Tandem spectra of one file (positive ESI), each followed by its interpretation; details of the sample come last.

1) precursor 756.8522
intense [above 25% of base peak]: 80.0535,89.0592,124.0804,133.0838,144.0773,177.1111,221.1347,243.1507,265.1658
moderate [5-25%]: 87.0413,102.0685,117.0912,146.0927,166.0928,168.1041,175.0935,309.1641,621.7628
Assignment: By mass alone: 117.0912 C6H13O2+, 89.0592 C4H9O2+. Often a marker: 89.0592 (polyethylene glycol unit); isomers are possible. RT 4.4 min.

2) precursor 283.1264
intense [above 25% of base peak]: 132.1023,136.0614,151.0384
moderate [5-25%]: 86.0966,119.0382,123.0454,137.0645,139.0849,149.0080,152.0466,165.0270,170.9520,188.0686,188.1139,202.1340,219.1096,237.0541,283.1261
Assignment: Ion formula C11H20N2NaO5+; adduct and structure open. Likely class: Carboxylic acids and derivatives. This ion alone may not settle the call. RT 1.6 min.
Peak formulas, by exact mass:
- 86.0966 C5H12N+ loss of C6H8NNaO5
- 132.1023 C6H14NO2+ loss of C5H6NNaO3
- 151.0384 C8H7O3+ loss of C3H13N2NaO2
- 165.0270 C5H6N2NaO3+ loss of C6H14O2
- 219.1096 C10H16N2NaO2+ loss of CH2O2 + H2O
- 283.1261 C11H20N2NaO5+ precursor

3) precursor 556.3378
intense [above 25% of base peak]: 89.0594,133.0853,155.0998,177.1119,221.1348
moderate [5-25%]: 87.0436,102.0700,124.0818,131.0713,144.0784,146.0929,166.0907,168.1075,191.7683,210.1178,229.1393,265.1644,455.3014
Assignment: By mass alone: 89.0594 C4H9O2+, 87.0436 C4H7O2+. Often a marker: 89.0594 (polyethylene glycol unit); isomers are possible. RT 4.1 min.

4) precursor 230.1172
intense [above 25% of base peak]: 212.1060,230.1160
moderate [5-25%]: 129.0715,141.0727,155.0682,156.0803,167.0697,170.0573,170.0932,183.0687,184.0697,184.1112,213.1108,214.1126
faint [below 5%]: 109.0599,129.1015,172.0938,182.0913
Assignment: C14H16NO2+; most likely C14H15NO2 as [M+H]+. No structure assigned. This scan alone may not settle the call. RT 4.3 min.
Peak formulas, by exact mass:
- 156.0803 C11H10N+ loss of C3H6O2
- 184.1112 C13H14N+ loss of CH2O2
- 212.1060 C14H14NO+ loss of H2O
- 230.1160 C14H16NO2+ precursor

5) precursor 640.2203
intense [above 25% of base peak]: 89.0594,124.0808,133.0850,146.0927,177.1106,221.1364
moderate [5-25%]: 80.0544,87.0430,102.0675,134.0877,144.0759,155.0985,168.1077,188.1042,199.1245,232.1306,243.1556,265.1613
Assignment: By mass alone: 144.0759 C5H10N3O2+, 89.0594 C4H9O2+, 87.0430 C4H7O2+. Often a marker: 89.0594 (polyethylene glycol unit); isomers are possible. RT 4.4 min.

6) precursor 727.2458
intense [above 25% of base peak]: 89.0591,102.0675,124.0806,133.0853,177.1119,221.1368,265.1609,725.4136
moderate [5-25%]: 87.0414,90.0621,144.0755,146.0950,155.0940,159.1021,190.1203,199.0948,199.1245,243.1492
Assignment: By mass alone: 144.0755 C5H10N3O2+, 89.0591 C4H9O2+. Often a marker: 89.0591 (polyethylene glycol unit); isomers are possible. RT 4.4 min.

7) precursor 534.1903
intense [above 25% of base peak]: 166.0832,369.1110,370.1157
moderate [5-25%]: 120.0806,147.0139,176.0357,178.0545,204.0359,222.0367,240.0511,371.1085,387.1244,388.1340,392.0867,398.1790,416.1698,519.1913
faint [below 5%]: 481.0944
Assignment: Neutral losses: C6H10O4 to 388.1340. By mass alone: 120.0806 C8H10N+. Formula candidates: C25H32N3O8S+, score 0.09. RT 0.7 min.

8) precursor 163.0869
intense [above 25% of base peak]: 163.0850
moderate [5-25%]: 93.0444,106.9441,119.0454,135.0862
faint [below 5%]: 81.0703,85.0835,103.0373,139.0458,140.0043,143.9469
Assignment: Best ion formula, uncertain: C9H11N2O+. This ion alone may not settle the call. RT 0.6 min.

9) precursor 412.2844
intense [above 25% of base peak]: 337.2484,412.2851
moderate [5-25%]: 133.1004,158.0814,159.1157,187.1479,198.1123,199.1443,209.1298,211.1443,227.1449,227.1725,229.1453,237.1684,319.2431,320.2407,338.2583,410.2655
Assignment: Best ion formula, uncertain: C26H38NO3+. RT 4.3 min.

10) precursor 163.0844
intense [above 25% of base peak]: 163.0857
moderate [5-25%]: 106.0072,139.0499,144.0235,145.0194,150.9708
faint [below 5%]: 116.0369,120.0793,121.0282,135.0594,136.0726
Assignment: Neutral losses: HCN to 136.0726, HNCO to 120.0793. RT 0.6 min.

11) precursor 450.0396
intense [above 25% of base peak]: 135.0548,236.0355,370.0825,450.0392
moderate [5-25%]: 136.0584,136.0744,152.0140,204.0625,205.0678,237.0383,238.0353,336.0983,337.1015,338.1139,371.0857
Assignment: [M+H]+ of C16H14F3N3O5S2; a weak lead is Cc1c(OCC(F)(F)F)ccnc1CSc1nc2ccc(OS(=O)(=O)O)cc2[nH]1 or something close to it. Likely class: Benzimidazoles. RT 3.1 min.
Possible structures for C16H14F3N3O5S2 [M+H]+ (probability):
- Cc1c(OCC(F)(F)F)ccnc1CSc1nc2ccc(OS(=O)(=O)O)cc2[nH]1 0.39
- Cc1c(OCC(F)(F)F)ccnc1CSc1nc2c(OS(=O)(=O)O)cccc2[nH]1 0.29
- something else 0.32
Peak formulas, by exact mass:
- 135.0548 C7H7N2O+
- 136.0744 C8H10NO+
- 337.1015 C16H14F3N3O2+•
- 370.0825 C16H15F3N3O2S+ loss of SO3
- 450.0392 C16H15F3N3O5S2+ precursor

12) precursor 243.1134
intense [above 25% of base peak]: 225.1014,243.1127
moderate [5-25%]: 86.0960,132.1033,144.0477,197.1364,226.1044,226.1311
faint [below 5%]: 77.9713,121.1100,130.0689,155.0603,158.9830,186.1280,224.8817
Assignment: C14H15N2O2+; most likely C14H14N2O2 as [M+H]+. No structure assigned. This scan alone may not settle the call. RT 2.5 min.
Peak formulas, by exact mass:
- 155.0603 C10H7N2+ loss of C4H8O2
- 225.1014 C14H13N2O+ loss of H2O
- 243.1127 C14H15N2O2+ precursor

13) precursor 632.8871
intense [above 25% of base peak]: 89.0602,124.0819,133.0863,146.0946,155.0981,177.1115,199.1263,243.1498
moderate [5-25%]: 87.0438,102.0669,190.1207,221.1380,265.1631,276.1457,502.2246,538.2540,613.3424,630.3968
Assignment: By mass alone: 133.0863 C6H13O3+, 89.0602 C4H9O2+, 87.0438 C4H7O2+. Often a marker: 133.0863 (polyethylene glycol unit), 89.0602 (polyethylene glycol unit); isomers are possible. RT 4.2 min.

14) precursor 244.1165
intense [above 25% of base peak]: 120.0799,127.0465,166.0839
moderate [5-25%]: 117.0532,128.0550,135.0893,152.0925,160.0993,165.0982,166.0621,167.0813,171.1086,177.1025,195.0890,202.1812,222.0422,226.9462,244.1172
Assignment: Best ion formula, uncertain: C11H18NO5+. This scan alone may not settle the call. RT 0.8 min.
Peak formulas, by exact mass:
- 120.0799 C8H10N+ loss of C3H8O5
- 244.1172 C11H18NO5+ precursor

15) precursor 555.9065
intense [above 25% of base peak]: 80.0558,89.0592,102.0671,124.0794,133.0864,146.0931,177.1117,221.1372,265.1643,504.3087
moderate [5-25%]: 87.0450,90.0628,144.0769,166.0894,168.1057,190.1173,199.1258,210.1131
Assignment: By mass alone: 133.0864 C6H13O3+, 89.0592 C4H9O2+. Often a marker: 133.0864 (polyethylene glycol unit), 89.0592 (polyethylene glycol unit); isomers are possible. RT 4.4 min.

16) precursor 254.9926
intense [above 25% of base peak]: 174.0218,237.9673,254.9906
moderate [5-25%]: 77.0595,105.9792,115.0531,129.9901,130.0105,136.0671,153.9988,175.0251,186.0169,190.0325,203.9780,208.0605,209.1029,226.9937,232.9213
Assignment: Not annotated. RT 1.1 min.

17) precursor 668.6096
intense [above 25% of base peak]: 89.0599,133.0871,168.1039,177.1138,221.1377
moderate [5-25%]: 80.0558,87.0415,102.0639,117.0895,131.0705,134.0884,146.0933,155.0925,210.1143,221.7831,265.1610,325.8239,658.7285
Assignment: By mass alone: 131.0705 C6H11O3+, 89.0599 C4H9O2+. Often a marker: 89.0599 (polyethylene glycol unit); isomers are possible. RT 4.4 min.

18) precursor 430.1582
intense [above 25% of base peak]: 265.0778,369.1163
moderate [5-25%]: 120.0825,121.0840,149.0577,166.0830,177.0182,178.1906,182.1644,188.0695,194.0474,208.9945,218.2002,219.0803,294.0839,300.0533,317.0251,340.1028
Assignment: Best ion formula, uncertain: C19H25N3NaO7+. This ion alone may not settle the call. RT 0.7 min.
Peak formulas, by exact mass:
- 166.0830 C7H13NNaO2+
- 177.0182 C9H5O4+
- 182.1644 C10H20N3+
- 188.0695 C11H10NO2+
- 219.0803 C16H11O+
- 265.0778 C10H14N2NaO5+ loss of C9H11NO2
- 294.0839 C14H13N3NaO3+ loss of C5H12O4
- 317.0251 C11H8N3NaO7+•
- 369.1163 C18H20NNaO6+•

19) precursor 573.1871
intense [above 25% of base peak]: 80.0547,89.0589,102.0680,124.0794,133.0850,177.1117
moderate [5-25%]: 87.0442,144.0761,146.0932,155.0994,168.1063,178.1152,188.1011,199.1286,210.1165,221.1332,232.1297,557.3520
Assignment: By mass alone: 144.0761 C5H10N3O2+, 89.0589 C4H9O2+, 87.0442 C4H7O2+. Often a marker: 89.0589 (polyethylene glycol unit); isomers are possible. RT 4.4 min.

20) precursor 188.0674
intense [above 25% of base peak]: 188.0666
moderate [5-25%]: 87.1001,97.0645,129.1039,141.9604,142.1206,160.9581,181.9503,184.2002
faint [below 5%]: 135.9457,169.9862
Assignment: Best ion formula, uncertain: C6H10N3O4+. This scan alone may not settle the call. RT 0.7 min.

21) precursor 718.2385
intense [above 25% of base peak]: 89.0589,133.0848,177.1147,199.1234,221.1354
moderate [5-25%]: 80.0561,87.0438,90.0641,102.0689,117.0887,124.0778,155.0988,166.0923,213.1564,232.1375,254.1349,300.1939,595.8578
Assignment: By mass alone: 89.0589 C4H9O2+, 87.0438 C4H7O2+. Often a marker: 89.0589 (polyethylene glycol unit); isomers are possible. RT 4.4 min.

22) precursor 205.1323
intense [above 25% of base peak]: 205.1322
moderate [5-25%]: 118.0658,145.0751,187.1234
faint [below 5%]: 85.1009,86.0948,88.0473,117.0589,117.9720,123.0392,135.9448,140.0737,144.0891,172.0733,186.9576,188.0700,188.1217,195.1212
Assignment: Ion formula C12H17N2O+; adduct and structure open. This scan alone may not settle the call. RT 2.1 min.

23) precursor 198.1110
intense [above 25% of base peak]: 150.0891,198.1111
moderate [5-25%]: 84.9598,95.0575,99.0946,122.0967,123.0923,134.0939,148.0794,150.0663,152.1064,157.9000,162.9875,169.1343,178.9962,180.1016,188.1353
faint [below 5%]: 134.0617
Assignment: Neutral losses: CH2O2 to 152.1064, CH2O2 + H2O to 134.0939. By mass alone: 123.0923 C7H11N2+, 122.0967 C8H12N+. RT 1.7 min.

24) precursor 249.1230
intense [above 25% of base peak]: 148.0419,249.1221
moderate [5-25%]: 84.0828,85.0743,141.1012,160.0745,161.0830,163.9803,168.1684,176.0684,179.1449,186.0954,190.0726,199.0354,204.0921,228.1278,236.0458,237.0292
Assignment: Best ion formula, uncertain: C13H17N2O3+. RT 2.3 min.

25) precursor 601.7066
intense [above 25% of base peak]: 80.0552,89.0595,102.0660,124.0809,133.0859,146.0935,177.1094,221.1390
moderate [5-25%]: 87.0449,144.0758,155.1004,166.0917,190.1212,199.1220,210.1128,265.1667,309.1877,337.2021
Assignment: By mass alone: 144.0758 C5H10N3O2+, 133.0859 C6H13O3+, 89.0595 C4H9O2+. Often a marker: 133.0859 (polyethylene glycol unit), 89.0595 (polyethylene glycol unit); isomers are possible. RT 4.4 min.

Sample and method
Sample origin: Homo sapiens
Instrument: maXis
Study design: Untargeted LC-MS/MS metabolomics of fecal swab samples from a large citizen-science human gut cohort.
Extract: 90% ethanol, resuspended in 50% methanol
Clinical group: unhealthy (not otherwise specified)
Material: feces
Data set: AmericanGut3K dataset
Keywords: Fecal
Repository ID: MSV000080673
